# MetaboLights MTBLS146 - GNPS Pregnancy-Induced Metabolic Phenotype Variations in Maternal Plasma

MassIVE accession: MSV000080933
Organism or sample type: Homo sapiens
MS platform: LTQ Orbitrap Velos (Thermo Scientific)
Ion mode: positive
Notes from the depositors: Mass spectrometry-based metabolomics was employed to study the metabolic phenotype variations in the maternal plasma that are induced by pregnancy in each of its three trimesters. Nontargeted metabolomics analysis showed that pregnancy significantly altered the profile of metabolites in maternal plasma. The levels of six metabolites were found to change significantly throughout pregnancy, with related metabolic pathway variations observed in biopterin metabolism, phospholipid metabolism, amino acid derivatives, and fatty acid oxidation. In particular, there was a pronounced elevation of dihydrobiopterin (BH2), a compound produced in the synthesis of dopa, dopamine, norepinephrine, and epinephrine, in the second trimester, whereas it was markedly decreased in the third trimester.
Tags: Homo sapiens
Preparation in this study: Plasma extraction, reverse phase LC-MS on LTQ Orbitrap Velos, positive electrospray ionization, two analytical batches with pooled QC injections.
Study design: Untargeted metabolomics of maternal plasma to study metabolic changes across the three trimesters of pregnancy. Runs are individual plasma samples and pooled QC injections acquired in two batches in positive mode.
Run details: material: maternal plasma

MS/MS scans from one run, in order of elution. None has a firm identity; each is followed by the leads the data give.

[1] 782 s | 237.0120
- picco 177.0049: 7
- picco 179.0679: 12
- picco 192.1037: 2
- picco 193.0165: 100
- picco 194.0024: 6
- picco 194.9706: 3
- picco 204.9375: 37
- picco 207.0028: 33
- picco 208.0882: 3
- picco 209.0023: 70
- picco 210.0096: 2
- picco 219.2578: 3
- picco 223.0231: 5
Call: Likely inorganic or metal-containing ion. This scan alone may not settle the call. (p = 0.78)

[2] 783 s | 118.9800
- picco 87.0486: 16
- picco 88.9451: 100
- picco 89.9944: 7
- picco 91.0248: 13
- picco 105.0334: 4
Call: Likely inorganic or metal-containing ion. This scan alone may not settle the call. (p = 0.78)

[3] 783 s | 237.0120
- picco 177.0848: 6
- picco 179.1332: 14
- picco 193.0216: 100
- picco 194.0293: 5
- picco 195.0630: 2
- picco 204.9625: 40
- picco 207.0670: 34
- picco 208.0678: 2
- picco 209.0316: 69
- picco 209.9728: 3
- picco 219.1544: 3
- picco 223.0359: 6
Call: Likely inorganic or metal-containing ion. This scan alone may not settle the call. (p = 0.78)

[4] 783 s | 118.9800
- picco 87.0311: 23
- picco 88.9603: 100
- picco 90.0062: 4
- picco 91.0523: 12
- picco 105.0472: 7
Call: Likely inorganic or metal-containing ion. This scan alone may not settle the call. (p = 0.78)

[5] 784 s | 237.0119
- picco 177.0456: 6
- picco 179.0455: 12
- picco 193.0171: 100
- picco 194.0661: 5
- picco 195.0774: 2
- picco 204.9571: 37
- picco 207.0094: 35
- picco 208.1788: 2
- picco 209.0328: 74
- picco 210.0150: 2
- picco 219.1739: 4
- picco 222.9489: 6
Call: Likely inorganic or metal-containing ion. This scan alone may not settle the call. (p = 0.78)

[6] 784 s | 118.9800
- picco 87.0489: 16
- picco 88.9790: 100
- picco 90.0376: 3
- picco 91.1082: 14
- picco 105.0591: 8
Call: Likely inorganic or metal-containing ion. This scan alone may not settle the call. (p = 0.78)

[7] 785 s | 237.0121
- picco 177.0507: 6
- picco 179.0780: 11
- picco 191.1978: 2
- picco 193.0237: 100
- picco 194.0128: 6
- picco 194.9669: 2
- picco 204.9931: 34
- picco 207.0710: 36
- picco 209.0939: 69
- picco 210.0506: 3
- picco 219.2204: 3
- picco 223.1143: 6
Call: Likely inorganic or metal-containing ion. This scan alone may not settle the call. (p = 0.78)

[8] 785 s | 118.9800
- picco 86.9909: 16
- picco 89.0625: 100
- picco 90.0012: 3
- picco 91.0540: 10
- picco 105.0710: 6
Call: Likely inorganic or metal-containing ion. This scan alone may not settle the call. (p = 0.78)

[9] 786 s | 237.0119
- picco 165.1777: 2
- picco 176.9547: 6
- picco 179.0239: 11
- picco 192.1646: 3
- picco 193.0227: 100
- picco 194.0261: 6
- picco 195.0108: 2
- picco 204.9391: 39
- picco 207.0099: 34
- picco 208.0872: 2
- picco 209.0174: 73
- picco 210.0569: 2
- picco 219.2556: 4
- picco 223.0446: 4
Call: Likely inorganic or metal-containing ion. This scan alone may not settle the call. (p = 0.78)

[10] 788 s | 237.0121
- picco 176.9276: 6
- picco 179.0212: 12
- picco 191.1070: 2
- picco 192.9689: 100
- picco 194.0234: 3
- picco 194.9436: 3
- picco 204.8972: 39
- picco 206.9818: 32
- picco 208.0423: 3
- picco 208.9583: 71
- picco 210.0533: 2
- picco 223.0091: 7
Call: Likely inorganic or metal-containing ion. (p = 0.65)

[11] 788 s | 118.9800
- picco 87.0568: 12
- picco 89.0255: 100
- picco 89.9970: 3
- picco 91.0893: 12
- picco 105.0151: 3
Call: Likely inorganic or metal-containing ion. This scan alone may not settle the call. (p = 0.78)

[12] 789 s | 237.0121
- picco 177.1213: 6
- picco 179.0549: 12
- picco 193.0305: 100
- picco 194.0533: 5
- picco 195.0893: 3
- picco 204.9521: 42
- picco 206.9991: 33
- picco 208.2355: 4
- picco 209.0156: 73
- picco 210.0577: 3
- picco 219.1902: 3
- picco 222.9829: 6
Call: Likely inorganic or metal-containing ion. This scan alone may not settle the call. (p = 0.75)

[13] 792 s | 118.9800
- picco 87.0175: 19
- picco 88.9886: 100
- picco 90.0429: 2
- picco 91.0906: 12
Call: Likely inorganic or metal-containing ion. This scan alone may not settle the call. (p = 0.78)

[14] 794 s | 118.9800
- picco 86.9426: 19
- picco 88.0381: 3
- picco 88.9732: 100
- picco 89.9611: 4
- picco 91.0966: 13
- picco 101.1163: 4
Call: Likely inorganic or metal-containing ion. (p = 0.65)

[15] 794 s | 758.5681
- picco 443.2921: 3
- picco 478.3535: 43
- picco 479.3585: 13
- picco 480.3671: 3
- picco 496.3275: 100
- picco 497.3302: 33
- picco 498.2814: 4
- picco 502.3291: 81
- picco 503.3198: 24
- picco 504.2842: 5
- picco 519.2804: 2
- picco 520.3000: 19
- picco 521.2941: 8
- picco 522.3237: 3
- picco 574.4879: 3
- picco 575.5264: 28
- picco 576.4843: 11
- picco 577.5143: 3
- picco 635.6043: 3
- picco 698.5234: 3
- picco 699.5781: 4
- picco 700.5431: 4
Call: Best ion formula, uncertain: C42H81NO8P+.

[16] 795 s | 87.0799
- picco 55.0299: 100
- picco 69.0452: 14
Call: Best ion formula, uncertain: C5H11O+. This scan alone may not settle the call. Much of the strong signal is not assigned to this ion.

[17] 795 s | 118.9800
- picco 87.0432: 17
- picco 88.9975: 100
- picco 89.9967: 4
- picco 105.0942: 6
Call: Likely inorganic or metal-containing ion. This scan alone may not settle the call. (p = 0.78)

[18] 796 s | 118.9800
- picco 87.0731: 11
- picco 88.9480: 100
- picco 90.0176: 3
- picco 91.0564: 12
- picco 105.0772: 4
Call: Likely inorganic or metal-containing ion. This scan alone may not settle the call. (p = 0.78)

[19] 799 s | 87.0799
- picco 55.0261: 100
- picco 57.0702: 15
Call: Composition C5H11O+; not identified further. This scan alone may not settle the call. Much of the strong signal is not assigned to this ion.

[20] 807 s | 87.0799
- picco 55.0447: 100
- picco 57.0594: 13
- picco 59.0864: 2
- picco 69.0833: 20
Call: Best ion formula, uncertain: C5H11O+. This scan alone may not settle the call. Much of the strong signal is not assigned to this ion.

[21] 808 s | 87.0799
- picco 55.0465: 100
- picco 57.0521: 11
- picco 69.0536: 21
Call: Best ion formula, uncertain: C5H11O+. This scan alone may not settle the call. Much of the strong signal is not assigned to this ion.

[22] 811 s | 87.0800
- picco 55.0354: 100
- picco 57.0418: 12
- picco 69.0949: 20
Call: Best ion formula, uncertain: C5H11O+. This scan alone may not settle the call. Much of the strong signal is not assigned to this ion.
